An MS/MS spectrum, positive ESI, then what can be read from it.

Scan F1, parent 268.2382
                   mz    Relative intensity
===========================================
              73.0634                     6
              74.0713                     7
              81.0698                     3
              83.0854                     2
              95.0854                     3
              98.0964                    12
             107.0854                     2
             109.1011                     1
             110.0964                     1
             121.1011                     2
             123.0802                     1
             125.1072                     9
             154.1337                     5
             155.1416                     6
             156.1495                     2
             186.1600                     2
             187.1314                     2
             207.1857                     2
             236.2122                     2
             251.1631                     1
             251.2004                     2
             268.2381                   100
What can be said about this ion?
Ranked ion formulas (unconfirmed): C15H30N3O+ 0.42. Losses from the precursor: CH4O to 236.2122. By mass alone: 156.1495 C8H18N3+, 154.1337 C8H16N3+, 125.1072 C7H13N2+, 123.0802 C8H11O+, 121.1011 C9H13+, 110.0964 C7H12N+, 109.1011 C8H13+, 107.0854 C8H11+, 98.0964 C6H12N+, 95.0854 C7H11+, 83.0854 C6H11+, 81.0698 C6H9+, 74.0713 C2H8N3+. RT = 272 s

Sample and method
Source given for the study: built environment
Instrument: Q Exactive
Study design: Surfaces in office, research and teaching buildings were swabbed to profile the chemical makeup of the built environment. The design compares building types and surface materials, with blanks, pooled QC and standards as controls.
Setting: research building
Method: C18 positive ESI Q Exactive Plus
Extract: 50% ethanol
Surface location: 2nd floor west lounge
Material: cloth surface swab
Data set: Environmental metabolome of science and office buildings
Keywords: built environment
MassIVE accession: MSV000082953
